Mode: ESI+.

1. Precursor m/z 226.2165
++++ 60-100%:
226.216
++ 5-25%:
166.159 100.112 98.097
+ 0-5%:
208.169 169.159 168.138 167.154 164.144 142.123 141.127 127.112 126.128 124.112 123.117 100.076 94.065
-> Likely formula C14H27NO ([M+H]+, ion C14H28NO+). Retention time: 78.0 min.
Peaks:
  m/z 226.216 precursor
  m/z 168.138 C10H18NO+
  m/z 166.159 C11H20N+
  m/z 164.144 C11H18N+
  m/z 142.123 C8H16NO+
  m/z 141.127 C9H17O+
  m/z 127.112 C8H15O+
  m/z 126.128 C8H16N+
  m/z 124.112 C8H14N+
  m/z 123.117 C9H15+
  m/z 100.112 C6H14N+
  m/z 100.076 C5H10NO+
  m/z 98.097 C6H12N+
  m/z 94.065 C6H8N+

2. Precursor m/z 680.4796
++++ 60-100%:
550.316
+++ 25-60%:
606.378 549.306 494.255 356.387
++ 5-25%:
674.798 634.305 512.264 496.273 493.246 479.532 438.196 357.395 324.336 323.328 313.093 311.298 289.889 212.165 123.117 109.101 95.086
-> Low-mass fragments fit 123.117 C9H15+, 109.101 C8H13+, 95.086 C7H11+. Retention time: 78.1 min.

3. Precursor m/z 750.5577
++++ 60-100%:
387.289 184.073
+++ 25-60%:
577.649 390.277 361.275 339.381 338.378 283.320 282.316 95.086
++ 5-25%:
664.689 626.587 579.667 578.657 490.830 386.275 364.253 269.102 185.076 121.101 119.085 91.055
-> Low-mass fragments fit 121.101 C9H13+, 95.086 C7H11+, 91.055 C7H7+. Retention time: 78.1 min.

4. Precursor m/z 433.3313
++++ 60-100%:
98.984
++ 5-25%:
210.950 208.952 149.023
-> Tentative composition C27H45O4+. This scan alone may not settle the call. Some main peaks are unassigned, so the spectrum may be mixed. Retention time: 78.1 min.

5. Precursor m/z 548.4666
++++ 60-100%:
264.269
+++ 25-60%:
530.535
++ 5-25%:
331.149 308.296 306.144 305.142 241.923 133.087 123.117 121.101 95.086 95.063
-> Tentative composition C34H62NO4+. Retention time: 78.2 min.
Peaks:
  m/z 308.296 C20H38NO+
  m/z 264.269 C18H34N+
  m/z 123.117 C9H15+
  m/z 121.101 C9H13+
  m/z 95.086 C7H11+

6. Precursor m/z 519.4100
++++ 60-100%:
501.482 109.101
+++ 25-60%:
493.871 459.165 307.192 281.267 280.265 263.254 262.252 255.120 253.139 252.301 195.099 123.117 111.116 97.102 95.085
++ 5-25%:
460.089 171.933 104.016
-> Low-mass fragments fit 123.117 C9H15+, 111.116 C8H15+, 109.101 C8H13+, 97.102 C7H13+, 95.085 C7H11+. Retention time: 78.3 min.

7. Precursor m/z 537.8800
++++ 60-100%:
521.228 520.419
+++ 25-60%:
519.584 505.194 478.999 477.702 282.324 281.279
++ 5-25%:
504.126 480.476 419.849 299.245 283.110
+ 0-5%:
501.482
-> Likely inorganic or metal-containing ion. This scan alone may not settle the call. Retention time: 78.3 min.

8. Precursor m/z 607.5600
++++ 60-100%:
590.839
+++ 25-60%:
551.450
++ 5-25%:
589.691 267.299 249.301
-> Tentative composition C39H75O4+. This scan alone may not settle the call. Retention time: 78.4 min.

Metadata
Sample origin: Mus musculus; MERS coronavirus
Acquired on: LTQ Orbitrap Velos
Method: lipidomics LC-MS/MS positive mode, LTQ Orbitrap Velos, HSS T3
Strain: C57BL/6J-hDPP4
Material: lung
Dose: 5x10^6 pfu
Treatment: icMERS-CoV MA1 infection, 5x10^6 pfu
Time: day 7
Study: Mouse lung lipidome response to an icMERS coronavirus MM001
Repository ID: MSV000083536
